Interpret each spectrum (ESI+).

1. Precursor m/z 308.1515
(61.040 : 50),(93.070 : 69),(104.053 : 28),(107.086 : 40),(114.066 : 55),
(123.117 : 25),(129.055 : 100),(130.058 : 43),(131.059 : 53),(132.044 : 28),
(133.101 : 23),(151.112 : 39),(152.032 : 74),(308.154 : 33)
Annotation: Best ion formula, uncertain: C13H26NO5S+. A better scan would help confirm this. (p = 0.63). It comes off at 0.6 min.

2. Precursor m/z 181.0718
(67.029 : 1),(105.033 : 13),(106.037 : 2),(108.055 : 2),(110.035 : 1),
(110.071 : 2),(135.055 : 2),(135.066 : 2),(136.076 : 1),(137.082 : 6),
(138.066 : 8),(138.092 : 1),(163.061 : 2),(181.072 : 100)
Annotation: Losses from the precursor: H2O to 163.061, HNCO to 138.066, CO2 to 137.082, CH2O2 to 135.066. Composition C7H9N4O2+; not identified further. Likely class: Imidazopyrimidines. (p = 1.00). It comes off at 0.6 min.

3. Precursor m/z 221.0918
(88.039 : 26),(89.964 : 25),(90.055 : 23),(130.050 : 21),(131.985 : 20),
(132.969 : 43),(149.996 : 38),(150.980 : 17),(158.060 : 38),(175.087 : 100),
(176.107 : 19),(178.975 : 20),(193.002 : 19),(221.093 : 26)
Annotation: Losses from the precursor: CH2O2 to 175.087. Likely formula C11H12N2O3 ([M+H]+, ion C11H13N2O3+). (p = 0.77). It comes off at 0.6 min.
Possible structures for C11H12N2O3 [M+H]+ (probability): 0.49 Oxindolylalanine, NC(CC1C(=O)Nc2ccccc21)C(=O)O | 0.51 not listed

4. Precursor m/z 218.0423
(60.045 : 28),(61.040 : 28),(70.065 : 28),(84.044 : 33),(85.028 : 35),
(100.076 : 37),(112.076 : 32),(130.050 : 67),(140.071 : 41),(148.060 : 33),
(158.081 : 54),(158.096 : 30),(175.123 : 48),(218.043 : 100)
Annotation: Best ion formula, uncertain: C9H9NNaO4+. Another ion of the same compound would help confirm this. Some main peaks are unassigned, so the spectrum may be mixed. It comes off at 0.6 min.

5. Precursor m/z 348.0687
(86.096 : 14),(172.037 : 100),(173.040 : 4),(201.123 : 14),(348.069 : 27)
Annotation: Losses from the precursor: C6H8O6 to 172.037. Likely formula C14H15NO8 ([M+Na]+, ion C14H15NNaO8+). Likely class: Organooxygen compounds. (p = 0.86). It comes off at 0.6 min.
Possible structures for C14H15NO8 [M+Na]+ (probability): 0.08 Dihyroxy-1H-indole glucuronide I, O=C(O)C1OC(Oc2cc3[nH]ccc3cc2O)C(O)C(O)C1O | 0.05 O=C1Nc2ccccc2C1OC1OC(C(=O)O)C(O)C(O)C1O (in silico) | 0.87 not listed

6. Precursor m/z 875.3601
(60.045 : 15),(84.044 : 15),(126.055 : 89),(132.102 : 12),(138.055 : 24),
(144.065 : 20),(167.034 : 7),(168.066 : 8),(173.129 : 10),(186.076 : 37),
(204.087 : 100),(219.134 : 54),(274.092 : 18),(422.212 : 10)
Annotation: Best ion formula, uncertain: C34H59N4O22+. (p = 0.68). It comes off at 0.7 min.

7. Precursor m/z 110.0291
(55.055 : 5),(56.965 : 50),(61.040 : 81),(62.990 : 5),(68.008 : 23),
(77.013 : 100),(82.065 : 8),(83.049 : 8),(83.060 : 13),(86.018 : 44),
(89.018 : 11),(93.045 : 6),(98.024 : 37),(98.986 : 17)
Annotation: Formula: undetermined. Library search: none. It comes off at 0.7 min.

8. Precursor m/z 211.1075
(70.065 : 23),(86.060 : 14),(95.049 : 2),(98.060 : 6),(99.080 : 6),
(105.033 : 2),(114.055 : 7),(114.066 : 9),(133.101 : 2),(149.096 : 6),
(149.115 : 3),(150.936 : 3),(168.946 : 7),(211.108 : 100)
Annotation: Likely formula C10H14N2O3 ([M+H]+, ion C10H15N2O3+). (p = 0.82). It comes off at 0.7 min.
Possible structures for C10H14N2O3 [M+H]+ (probability): 0.30 Cyclic-Pro-hyp, O=C1C2CC(O)CN2C(=O)C2CCCN12 | 0.03 C=CCC1C(=O)N2CCCC2C(=O)N1O | 0.67 not listed

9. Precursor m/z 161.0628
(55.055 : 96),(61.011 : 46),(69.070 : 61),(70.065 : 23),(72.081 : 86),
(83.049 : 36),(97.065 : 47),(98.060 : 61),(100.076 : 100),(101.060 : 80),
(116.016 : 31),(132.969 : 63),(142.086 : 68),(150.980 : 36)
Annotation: By mass alone: 101.060 C5H9O2+, 100.076 C5H10NO+, 98.060 C5H8NO+, 69.070 C5H9+, 55.055 C4H7+. Formula: undetermined. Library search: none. It comes off at 0.7 min.

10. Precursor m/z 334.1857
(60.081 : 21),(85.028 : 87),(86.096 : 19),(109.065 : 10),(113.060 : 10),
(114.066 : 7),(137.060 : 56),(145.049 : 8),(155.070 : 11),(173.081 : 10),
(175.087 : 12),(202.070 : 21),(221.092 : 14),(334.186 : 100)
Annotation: Probably CAR 8:1;O3, C15H27NO7, as [M+H]+. (p = 0.77). It comes off at 0.7 min.

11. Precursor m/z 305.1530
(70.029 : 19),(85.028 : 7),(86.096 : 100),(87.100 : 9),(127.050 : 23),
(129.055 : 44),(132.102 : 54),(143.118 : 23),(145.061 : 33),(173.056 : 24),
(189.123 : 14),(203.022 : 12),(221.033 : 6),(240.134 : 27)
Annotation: By mass alone: 173.056 C6H9N2O4+, 145.061 C5H9N2O3+, 132.102 C6H14NO2+, 129.055 C6H9O3+, 86.096 C5H12N+. Ranked ion formulas (unconfirmed): C13H25N2O4S+ 0.33. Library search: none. It comes off at 0.7 min.

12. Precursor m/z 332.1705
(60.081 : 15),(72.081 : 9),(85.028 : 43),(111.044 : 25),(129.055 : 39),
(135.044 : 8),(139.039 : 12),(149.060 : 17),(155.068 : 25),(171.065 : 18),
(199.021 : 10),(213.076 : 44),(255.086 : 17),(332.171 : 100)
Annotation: Likely formula C15H25NO7 ([M+H]+, ion C15H26NO7+). (p = 0.79). It comes off at 0.7 min.

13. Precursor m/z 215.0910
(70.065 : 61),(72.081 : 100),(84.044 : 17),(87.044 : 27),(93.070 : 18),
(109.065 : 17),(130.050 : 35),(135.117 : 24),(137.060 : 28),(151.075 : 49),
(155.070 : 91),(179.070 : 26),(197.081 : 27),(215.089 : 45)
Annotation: Losses from the precursor: H2O to 197.081, 2 H2O to 179.070, C2H4O2 to 155.070, CH2O2 + H2O to 151.075. By mass alone: 155.070 C8H11O3+, 93.070 C7H9+, 87.044 C4H7O2+, 72.081 C4H10N+, 70.065 C4H8N+. Formula: undetermined. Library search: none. It comes off at 0.7 min.

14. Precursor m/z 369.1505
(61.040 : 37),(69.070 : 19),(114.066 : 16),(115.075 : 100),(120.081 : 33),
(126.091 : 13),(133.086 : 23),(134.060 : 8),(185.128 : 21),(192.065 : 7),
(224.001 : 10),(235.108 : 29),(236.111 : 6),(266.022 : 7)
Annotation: By mass alone: 133.086 C6H13O3+, 120.081 C8H10N+, 115.075 C6H11O2+, 114.066 C4H8N3O+, 69.070 C5H9+. Ranked ion formulas (unconfirmed): C13H25N2O10+ 0.13. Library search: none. It comes off at 0.7 min.

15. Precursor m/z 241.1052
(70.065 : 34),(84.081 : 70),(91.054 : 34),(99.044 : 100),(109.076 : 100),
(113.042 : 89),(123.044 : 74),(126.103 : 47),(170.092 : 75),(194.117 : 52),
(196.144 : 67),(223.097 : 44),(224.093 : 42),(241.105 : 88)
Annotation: By mass alone: 170.092 C7H12N3O2+, 123.044 C7H7O2+, 109.076 C6H9N2+, 99.044 C5H7O2+, 84.081 C5H10N+. Formula: undetermined. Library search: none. It comes off at 0.7 min.

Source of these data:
Organism: Homo sapiens
Mass spectrometer: Q Exactive
Sample: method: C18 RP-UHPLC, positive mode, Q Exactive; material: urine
Dataset: IIN - Seed Urine Data
Tags: Urine, Diabetes, Human
